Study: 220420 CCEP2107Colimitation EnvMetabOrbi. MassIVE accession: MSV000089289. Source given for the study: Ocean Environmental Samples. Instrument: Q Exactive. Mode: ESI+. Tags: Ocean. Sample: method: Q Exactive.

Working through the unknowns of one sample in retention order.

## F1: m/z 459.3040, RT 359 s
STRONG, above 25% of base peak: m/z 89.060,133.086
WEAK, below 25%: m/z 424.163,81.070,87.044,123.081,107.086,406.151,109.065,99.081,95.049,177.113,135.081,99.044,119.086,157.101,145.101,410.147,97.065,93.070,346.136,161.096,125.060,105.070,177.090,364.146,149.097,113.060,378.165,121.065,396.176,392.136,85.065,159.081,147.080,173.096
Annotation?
Fragments with one fitting formula: 161.096 C11H13O+, 157.101 C12H13+, 149.097 C10H13O+, 145.101 C11H13+, 135.081 C9H11O+, 133.086 C6H13O3+, 125.060 C7H9O2+, 123.081 C8H11O+, 121.065 C8H9O+, 119.086 C9H11+, 113.060 C6H9O2+, 109.065 C7H9O+, 107.086 C8H11+, 105.070 C8H9+, 99.081 C6H11O+, 99.044 C5H7O2+, 97.065 C6H9O+, 95.049 C6H7O+, 93.070 C7H9+, 89.060 C4H9O2+, 87.044 C4H7O2+, 85.065 C5H9O+, 81.070 C6H9+.

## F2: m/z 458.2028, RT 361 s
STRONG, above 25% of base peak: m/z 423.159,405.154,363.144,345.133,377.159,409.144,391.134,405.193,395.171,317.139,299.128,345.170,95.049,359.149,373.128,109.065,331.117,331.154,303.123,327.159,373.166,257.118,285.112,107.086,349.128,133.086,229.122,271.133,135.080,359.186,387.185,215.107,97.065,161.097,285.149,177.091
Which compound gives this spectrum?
Likely formula C21H28O10 ([M+NH4]+, ion C21H32NO10+).
Peak assignments: m/z 95.049 C6H7O+ | m/z 97.065 C6H9O+ | m/z 107.086 C8H11+ | m/z 109.065 C7H9O+ | m/z 133.086 C6H13O3+ | m/z 135.080 C9H11O+ | m/z 161.097 C11H13O+ | m/z 177.091 C11H13O2+ | m/z 215.107 C14H15O2+ | m/z 229.122 C15H17O2+ | m/z 285.149 C18H21O3+ | m/z 299.128 C18H19O4+ | m/z 317.139 C18H21O5+ | m/z 327.159 C20H23O4+ | m/z 331.117 C18H19O6+ | m/z 331.154 C19H23O5+ | m/z 345.133 C19H21O6+ | m/z 345.170 C20H25O5+ | m/z 349.128 C18H21O7+ | m/z 359.149 C20H23O6+ (loss of CH9NO4) | m/z 363.144 C19H23O7+ (loss of C2H9NO3) | m/z 373.128 C20H21O7+ (loss of CH11NO3) | m/z 377.159 C20H25O7+ (loss of CH7NO3) | m/z 395.171 C20H27O8+ (loss of CH5NO2)

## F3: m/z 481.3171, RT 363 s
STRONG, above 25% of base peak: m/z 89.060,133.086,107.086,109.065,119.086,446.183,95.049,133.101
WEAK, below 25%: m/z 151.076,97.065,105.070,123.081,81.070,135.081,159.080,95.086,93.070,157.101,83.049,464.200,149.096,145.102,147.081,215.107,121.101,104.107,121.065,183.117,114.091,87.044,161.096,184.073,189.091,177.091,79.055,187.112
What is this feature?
Fragments with one fitting formula: 159.080 C11H11O+, 157.101 C12H13+, 151.076 C9H11O2+, 149.096 C10H13O+, 145.102 C11H13+, 135.081 C9H11O+, 133.101 C10H13+, 133.086 C6H13O3+, 123.081 C8H11O+, 121.101 C9H13+, 121.065 C8H9O+, 119.086 C9H11+, 114.091 C6H12NO+, 109.065 C7H9O+, 107.086 C8H11+, 105.070 C8H9+, 104.107 C5H14NO+, 97.065 C6H9O+, 95.086 C7H11+, 95.049 C6H7O+, 93.070 C7H9+, 89.060 C4H9O2+, 87.044 C4H7O2+, 83.049 C5H7O+, 81.070 C6H9+, 79.055 C6H7+.

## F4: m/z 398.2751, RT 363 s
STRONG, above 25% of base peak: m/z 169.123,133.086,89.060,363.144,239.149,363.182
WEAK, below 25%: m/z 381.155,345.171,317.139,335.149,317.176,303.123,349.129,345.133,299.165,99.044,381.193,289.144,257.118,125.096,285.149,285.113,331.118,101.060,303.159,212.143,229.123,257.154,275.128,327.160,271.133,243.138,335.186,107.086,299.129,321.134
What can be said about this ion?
Likely formula C18H36O8 ([M+NH4]+, ion C18H40NO8+). Much of the strong signal is not assigned to this ion.

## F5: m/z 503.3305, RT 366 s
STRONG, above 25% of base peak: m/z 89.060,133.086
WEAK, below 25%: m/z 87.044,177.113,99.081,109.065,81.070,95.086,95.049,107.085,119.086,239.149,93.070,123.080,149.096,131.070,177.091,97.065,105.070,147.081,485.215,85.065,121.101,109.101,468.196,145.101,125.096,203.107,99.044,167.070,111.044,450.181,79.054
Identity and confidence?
Fragments with one fitting formula: 149.096 C10H13O+, 133.086 C6H13O3+, 131.070 C6H11O3+, 123.080 C8H11O+, 119.086 C9H11+, 109.065 C7H9O+, 107.085 C8H11+, 99.081 C6H11O+, 95.086 C7H11+, 95.049 C6H7O+, 93.070 C7H9+, 89.060 C4H9O2+, 87.044 C4H7O2+, 81.070 C6H9+.

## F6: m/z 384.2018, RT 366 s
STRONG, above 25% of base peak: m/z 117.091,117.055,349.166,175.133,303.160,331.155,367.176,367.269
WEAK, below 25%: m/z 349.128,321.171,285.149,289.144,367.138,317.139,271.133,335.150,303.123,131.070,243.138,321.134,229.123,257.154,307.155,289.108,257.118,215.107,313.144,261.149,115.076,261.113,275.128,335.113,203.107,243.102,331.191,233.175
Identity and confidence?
Likely formula C19H26O7 ([M+NH4]+, ion C19H30NO7+).
Peak assignments: m/z 115.076 C6H11O2+ | m/z 117.055 C5H9O3+ | m/z 117.091 C6H13O2+ | m/z 131.070 C6H11O3+ | m/z 175.133 C9H19O3+ | m/z 203.107 C13H15O2+ | m/z 233.175 C12H25O4+ | m/z 243.138 C16H19O2+ | m/z 257.118 C16H17O3+ | m/z 257.154 C17H21O2+ | m/z 261.149 C16H21O3+ | m/z 271.133 C17H19O3+ | m/z 275.128 C16H19O4+ | m/z 285.149 C18H21O3+ (loss of CH9NO4) | m/z 289.108 C16H17O5+ (loss of C3H13NO2) | m/z 289.144 C17H21O4+ (loss of C2H9NO3) | m/z 303.123 C17H19O5+ (loss of C2H11NO2) | m/z 303.160 C18H23O4+ (loss of CH7NO3) | m/z 307.155 C17H23O5+ (loss of C2H7NO2) | m/z 313.144 C19H21O4+ (loss of H9NO3) | m/z 317.139 C18H21O5+ (loss of CH9NO2) | m/z 321.134 C17H21O6+ (loss of C2H9NO) | m/z 321.171 C18H25O5+ (loss of CH5NO2) | m/z 331.155 C19H23O5+ (loss of 2 H2O + NH3) | m/z 335.150 C18H23O6+ (loss of CH7NO) | m/z 349.166 C19H25O6+ (loss of H2O + NH3) | m/z 367.176 C19H27O7+ (loss of NH3)

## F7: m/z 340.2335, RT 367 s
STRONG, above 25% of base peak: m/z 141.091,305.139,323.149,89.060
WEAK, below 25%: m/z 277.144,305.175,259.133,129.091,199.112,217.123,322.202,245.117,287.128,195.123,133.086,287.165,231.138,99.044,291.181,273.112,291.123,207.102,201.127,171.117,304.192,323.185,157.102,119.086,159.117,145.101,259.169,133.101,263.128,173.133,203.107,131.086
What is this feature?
Likely formula C15H30O7 ([M+NH4]+, ion C15H34NO7+). Much of the strong signal is not assigned to this ion.

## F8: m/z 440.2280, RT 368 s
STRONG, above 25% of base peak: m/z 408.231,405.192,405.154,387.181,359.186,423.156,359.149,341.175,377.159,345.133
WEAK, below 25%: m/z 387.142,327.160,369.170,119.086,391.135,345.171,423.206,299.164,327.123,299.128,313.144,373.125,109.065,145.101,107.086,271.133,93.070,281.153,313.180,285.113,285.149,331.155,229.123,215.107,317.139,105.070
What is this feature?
Likely formula C22H30O8 ([M+NH4]+, ion C22H34NO8+).
Peak assignments: m/z 93.070 C7H9+ | m/z 105.070 C8H9+ | m/z 107.086 C8H11+ | m/z 109.065 C7H9O+ | m/z 119.086 C9H11+ | m/z 145.101 C11H13+ | m/z 215.107 C14H15O2+ | m/z 229.123 C15H17O2+ | m/z 281.153 C19H21O2+ | m/z 299.164 C19H23O3+ | m/z 313.144 C19H21O4+ | m/z 313.180 C20H25O3+ | m/z 327.123 C19H19O5+ | m/z 327.160 C20H23O4+ | m/z 331.155 C19H23O5+ | m/z 341.175 C21H25O4+ (loss of CH9NO4) | m/z 345.133 C19H21O6+ (loss of C3H13NO2) | m/z 345.171 C20H25O5+ (loss of C2H9NO3) | m/z 359.149 C20H23O6+ (loss of C2H11NO2) | m/z 359.186 C21H27O5+ (loss of CH7NO3) | m/z 369.170 C22H25O5+ (loss of H9NO3) | m/z 377.159 C20H25O7+ (loss of C2H9NO) | m/z 387.181 C22H27O6+ (loss of 2 H2O + NH3) | m/z 405.192 C22H29O7+ (loss of H2O + NH3)

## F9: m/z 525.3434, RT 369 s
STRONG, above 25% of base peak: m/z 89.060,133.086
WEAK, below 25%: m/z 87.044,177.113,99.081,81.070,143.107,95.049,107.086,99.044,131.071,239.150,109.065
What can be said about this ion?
Candidate ion formulas, none certain: C29H49O8+, score 0.50. Fragments with one fitting formula: 143.107 C8H15O2+, 133.086 C6H13O3+, 99.081 C6H11O+, 95.049 C6H7O+, 89.060 C4H9O2+, 87.044 C4H7O2+, 81.070 C6H9+.

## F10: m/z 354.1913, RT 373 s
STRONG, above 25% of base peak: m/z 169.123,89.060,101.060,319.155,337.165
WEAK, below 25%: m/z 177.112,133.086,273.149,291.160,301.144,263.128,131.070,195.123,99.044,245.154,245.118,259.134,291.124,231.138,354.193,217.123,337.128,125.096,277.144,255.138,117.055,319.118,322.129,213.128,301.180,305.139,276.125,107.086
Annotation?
Tentatively Dihydrotetrodecamycin, CC1OC(=O)C2=C1OC1C(O)C3(O)CCCCC3C(C)(C2=O)C1C or a related isomer (C18H24O6, [M+NH4]+).
Peak assignments: m/z 89.060 C4H9O2+ | m/z 99.044 C5H7O2+ | m/z 101.060 C5H9O2+ | m/z 107.086 C8H11+ | m/z 117.055 C5H9O3+ | m/z 125.096 C8H13O+ | m/z 131.070 C6H11O3+ | m/z 133.086 C6H13O3+ | m/z 169.123 C10H17O2+ | m/z 177.112 C8H17O4+ | m/z 195.123 C8H19O5+ | m/z 213.128 C15H17O+ | m/z 217.123 C14H17O2+ | m/z 231.138 C15H19O2+ | m/z 245.118 C15H17O3+ | m/z 245.154 C16H21O2+ | m/z 255.138 C17H19O2+ (loss of CH9NO4) | m/z 259.134 C16H19O3+ (loss of C2H9NO3) | m/z 263.128 C15H19O4+ (loss of C3H9NO2) | m/z 273.149 C17H21O3+ (loss of CH7NO3) | m/z 277.144 C16H21O4+ (loss of C2H7NO2) | m/z 291.124 C16H19O5+ (loss of C2H9NO) | m/z 291.160 C17H23O4+ (loss of CH5NO2) | m/z 301.144 C18H21O4+ (loss of 2 H2O + NH3) | m/z 305.139 C17H21O5+ (loss of CH7NO) | m/z 319.155 C18H23O5+ (loss of H2O + NH3) | m/z 337.165 C18H25O6+ (loss of NH3) | m/z 354.193 precursor

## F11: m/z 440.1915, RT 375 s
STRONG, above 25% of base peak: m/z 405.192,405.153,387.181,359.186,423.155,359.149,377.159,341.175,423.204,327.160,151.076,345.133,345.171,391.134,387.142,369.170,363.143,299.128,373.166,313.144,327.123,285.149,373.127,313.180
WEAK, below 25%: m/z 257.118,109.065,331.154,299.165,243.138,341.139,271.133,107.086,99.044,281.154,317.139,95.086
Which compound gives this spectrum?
Likely formula C21H26O9 ([M+NH4]+, ion C21H30NO9+).
Peak assignments: m/z 95.086 C7H11+ | m/z 99.044 C5H7O2+ | m/z 107.086 C8H11+ | m/z 109.065 C7H9O+ | m/z 151.076 C9H11O2+ | m/z 243.138 C16H19O2+ | m/z 257.118 C16H17O3+ | m/z 271.133 C17H19O3+ | m/z 281.154 C19H21O2+ | m/z 285.149 C18H21O3+ | m/z 299.128 C18H19O4+ | m/z 299.165 C19H23O3+ | m/z 313.144 C19H21O4+ | m/z 313.180 C20H25O3+ | m/z 317.139 C18H21O5+ | m/z 327.123 C19H19O5+ | m/z 327.160 C20H23O4+ | m/z 331.154 C19H23O5+ | m/z 341.139 C20H21O5+ (loss of CH9NO4) | m/z 345.133 C19H21O6+ (loss of C2H9NO3) | m/z 345.171 C20H25O5+ (loss of CH5NO4) | m/z 359.149 C20H23O6+ (loss of CH7NO3) | m/z 363.143 C19H23O7+ (loss of C2H7NO2) | m/z 373.127 C20H21O7+ (loss of CH9NO2) | m/z 377.159 C20H25O7+ (loss of CH5NO2)

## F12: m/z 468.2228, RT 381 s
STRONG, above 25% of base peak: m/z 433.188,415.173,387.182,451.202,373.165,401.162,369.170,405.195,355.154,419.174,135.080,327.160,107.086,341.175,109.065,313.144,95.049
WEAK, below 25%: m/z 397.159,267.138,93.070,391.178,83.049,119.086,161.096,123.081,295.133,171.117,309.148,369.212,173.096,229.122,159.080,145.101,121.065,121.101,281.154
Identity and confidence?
Likely formula C23H30O9 ([M+NH4]+, ion C23H34NO9+).
Peak assignments: m/z 83.049 C5H7O+ | m/z 93.070 C7H9+ | m/z 95.049 C6H7O+ | m/z 107.086 C8H11+ | m/z 109.065 C7H9O+ | m/z 119.086 C9H11+ | m/z 121.065 C8H9O+ | m/z 121.101 C9H13+ | m/z 123.081 C8H11O+ | m/z 135.080 C9H11O+ | m/z 145.101 C11H13+ | m/z 159.080 C11H11O+ | m/z 161.096 C11H13O+ | m/z 171.117 C13H15+ | m/z 173.096 C12H13O+ | m/z 229.122 C15H17O2+ | m/z 309.148 C20H21O3+ | m/z 327.160 C20H23O4+ | m/z 341.175 C21H25O4+ | m/z 355.154 C21H23O5+ | m/z 369.170 C22H25O5+ (loss of CH9NO4) | m/z 373.165 C21H25O6+ (loss of C2H9NO3)

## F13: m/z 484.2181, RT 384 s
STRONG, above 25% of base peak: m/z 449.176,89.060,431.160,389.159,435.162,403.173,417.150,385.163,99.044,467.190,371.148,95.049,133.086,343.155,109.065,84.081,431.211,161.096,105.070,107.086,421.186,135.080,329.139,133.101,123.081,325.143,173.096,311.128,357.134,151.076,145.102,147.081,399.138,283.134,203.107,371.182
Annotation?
The ion is C23H34NO10+.
Peak assignments: m/z 89.060 C4H9O2+ | m/z 95.049 C6H7O+ | m/z 99.044 C5H7O2+ | m/z 105.070 C8H9+ | m/z 107.086 C8H11+ | m/z 109.065 C7H9O+ | m/z 123.081 C8H11O+ | m/z 133.086 C6H13O3+ | m/z 133.101 C10H13+ | m/z 135.080 C9H11O+ | m/z 145.102 C11H13+ | m/z 147.081 C10H11O+ | m/z 151.076 C9H11O2+ | m/z 161.096 C11H13O+ | m/z 173.096 C12H13O+ | m/z 203.107 C13H15O2+ | m/z 325.143 C20H21O4+ | m/z 343.155 C20H23O5+ | m/z 357.134 C20H21O6+ | m/z 371.148 C21H23O6+ | m/z 389.159 C21H25O7+ (loss of C2H9NO3) | m/z 421.186 C22H29O8+ (loss of CH5NO2) | m/z 467.190 C23H31O10+ (loss of NH3)

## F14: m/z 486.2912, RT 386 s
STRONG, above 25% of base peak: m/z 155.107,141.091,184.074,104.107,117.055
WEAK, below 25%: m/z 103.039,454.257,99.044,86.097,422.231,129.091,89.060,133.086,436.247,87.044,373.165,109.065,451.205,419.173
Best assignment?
Fragments with one fitting formula: 155.107 C9H15O2+, 141.091 C8H13O2+, 133.086 C6H13O3+, 129.091 C7H13O2+, 117.055 C5H9O3+, 104.107 C5H14NO+, 103.039 C4H7O3+, 99.044 C5H7O2+, 89.060 C4H9O2+, 87.044 C4H7O2+, 86.097 C5H12N+.

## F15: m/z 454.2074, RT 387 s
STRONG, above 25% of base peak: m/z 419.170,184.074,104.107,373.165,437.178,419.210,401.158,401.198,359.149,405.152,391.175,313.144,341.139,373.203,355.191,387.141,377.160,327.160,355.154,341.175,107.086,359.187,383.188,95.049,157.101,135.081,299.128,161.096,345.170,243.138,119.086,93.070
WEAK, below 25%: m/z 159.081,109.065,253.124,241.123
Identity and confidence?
Candidate ion formulas, none certain: C22H32NO9+, score 0.56. If C22H32NO9+: fragment formulas: 419.170 C22H27O8+, 391.175 C21H27O7+, 377.160 C20H25O7+, 373.165 C21H25O6+, 359.149 C20H23O6+, 355.154 C21H23O5+, 345.170 C20H25O5+, 341.175 C21H25O4+, 341.139 C20H21O5+, 327.160 C20H23O4+, 313.144 C19H21O4+, 243.138 C16H19O2+, 241.123 C16H17O2+, 161.096 C11H13O+, 159.081 C11H11O+, 157.101 C12H13+, 135.081 C9H11O+, 119.086 C9H11+, 109.065 C7H9O+, 107.086 C8H11+, 95.049 C6H7O+, 93.070 C7H9+. Precursor loses H2O + NH3 to 419.170.

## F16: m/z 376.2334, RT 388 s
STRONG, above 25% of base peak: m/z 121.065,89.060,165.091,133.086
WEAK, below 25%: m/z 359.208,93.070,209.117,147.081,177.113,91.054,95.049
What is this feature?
Likely OCCOCCOCCOCCOCCOCCOc1ccccc1 (C18H30O7, [M+NH4]+). Class: Phenol ethers.
Chance of each structure for C18H30O7 [M+NH4]+: OCCOCCOCCOCCOCCOCCOc1ccccc1, p=0.77 | other, p=0.23
Peak assignments: m/z 89.060 C4H9O2+ (*CCOCCO) | m/z 91.054 C7H7+ | m/z 93.070 C7H9+ | m/z 95.049 C6H7O+ (*Oc1ccccc1) | m/z 121.065 C8H9O+ (*CCOc1ccccc1) | m/z 133.086 C6H13O3+ (*CCOCCOCCO) | m/z 147.081 C10H11O+ | m/z 165.091 C10H13O2+ (*CCOCCOc1ccccc1) | m/z 177.113 C8H17O4+ (*CCOCCOCCOCCO)
